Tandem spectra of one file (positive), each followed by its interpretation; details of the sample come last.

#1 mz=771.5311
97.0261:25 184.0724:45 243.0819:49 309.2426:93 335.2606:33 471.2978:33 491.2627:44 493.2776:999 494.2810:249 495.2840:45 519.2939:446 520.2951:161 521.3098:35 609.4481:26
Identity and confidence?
Ion formula probably C44H77NaO7P+. Another ion of the same compound would help confirm this. tR 12.6 min.

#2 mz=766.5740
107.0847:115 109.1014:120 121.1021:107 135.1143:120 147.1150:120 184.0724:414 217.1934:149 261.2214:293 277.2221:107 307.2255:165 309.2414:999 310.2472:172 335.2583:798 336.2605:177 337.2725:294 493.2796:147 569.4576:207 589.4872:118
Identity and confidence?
Ion formula probably C44H81NO7P+. tR 12.7 min.
Peak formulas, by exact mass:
  337.2725 = C21H37O3+
  335.2583 = C21H35O3+
  309.2414 = C19H33O3+
  307.2255 = C19H31O3+
  261.2214 = C18H29O+
  217.1934 = C16H25+
  184.0724 = C5H15NO4P+
  147.1150 = C11H15+
  121.1021 = C9H13+
  109.1014 = C8H13+
  107.0847 = C8H11+

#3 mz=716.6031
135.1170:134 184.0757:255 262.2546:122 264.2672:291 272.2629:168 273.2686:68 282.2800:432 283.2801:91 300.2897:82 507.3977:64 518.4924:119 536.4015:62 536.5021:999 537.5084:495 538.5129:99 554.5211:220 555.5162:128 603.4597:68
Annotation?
Ion formula probably C41H82NO8+. Another ion of the same compound would help confirm this. tR 12.8 min.
Peak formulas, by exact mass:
  555.5162 = C38H67O2+
  536.5021 = C34H66NO3+
  300.2897 = C18H38NO2+
  282.2800 = C18H36NO+
  264.2672 = C18H34N+
  262.2546 = C18H32N+
  184.0757 = C12H10NO+
  135.1170 = C10H15+

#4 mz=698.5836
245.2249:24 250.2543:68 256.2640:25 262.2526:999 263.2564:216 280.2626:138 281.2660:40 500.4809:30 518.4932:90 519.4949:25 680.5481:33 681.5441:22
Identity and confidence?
Ion formula probably C41H80NO7+. tR 12.8 min.
Peak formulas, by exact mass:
  518.4932 = C34H64NO2+
  280.2626 = C18H34NO+
  262.2526 = C18H32N+
  250.2543 = C17H32N+

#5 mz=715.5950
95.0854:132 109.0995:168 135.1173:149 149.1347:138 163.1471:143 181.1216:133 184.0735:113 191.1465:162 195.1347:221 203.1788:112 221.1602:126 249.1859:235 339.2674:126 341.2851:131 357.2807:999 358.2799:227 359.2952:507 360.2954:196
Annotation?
Ion formula probably C44H79N2O5+. tR 13.3 min.
Peak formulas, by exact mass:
  359.2952 = C24H39O2+
  357.2807 = C24H37O2+
  341.2851 = C24H37O+
  249.1859 = C16H25O2+
  203.1788 = C15H23+
  195.1347 = C7H19N2O4+
  181.1216 = C11H17O2+
  163.1471 = C12H19+
  135.1173 = C10H15+
  109.0995 = C8H13+
  95.0854 = C7H11+

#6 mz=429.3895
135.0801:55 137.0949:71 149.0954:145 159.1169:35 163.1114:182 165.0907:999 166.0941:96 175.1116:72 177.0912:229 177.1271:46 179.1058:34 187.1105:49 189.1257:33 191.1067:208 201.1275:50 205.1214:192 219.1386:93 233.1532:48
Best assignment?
Ion formula probably C26H53O4+. This spectrum alone may not be enough to confirm it. tR 13.6 min.

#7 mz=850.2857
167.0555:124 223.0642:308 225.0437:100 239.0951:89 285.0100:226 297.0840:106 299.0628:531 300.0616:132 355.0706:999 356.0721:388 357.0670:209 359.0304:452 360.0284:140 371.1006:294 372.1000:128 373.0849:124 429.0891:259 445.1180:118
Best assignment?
Reads as siloxane background ion. tR 14.3 min.

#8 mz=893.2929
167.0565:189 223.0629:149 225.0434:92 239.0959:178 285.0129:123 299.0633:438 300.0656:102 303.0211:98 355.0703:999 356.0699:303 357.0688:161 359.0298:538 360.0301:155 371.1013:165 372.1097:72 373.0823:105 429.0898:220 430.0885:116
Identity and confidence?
Reads as siloxane background ion. tR 14.3 min.

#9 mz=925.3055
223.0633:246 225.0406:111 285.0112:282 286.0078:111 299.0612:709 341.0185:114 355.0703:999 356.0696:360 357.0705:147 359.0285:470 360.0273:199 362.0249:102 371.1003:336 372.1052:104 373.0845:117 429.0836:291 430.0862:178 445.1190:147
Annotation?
Reads as siloxane background ion. tR 15.0 min.

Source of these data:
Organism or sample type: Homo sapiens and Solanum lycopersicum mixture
Mass spectrometer: maXis
Preparation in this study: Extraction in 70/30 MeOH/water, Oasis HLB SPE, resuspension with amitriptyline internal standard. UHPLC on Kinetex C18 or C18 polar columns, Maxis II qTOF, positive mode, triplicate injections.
Extract: 70/30 methanol/water, SPE Oasis HLB
Material: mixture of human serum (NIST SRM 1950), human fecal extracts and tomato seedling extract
Serum percent: 0
Data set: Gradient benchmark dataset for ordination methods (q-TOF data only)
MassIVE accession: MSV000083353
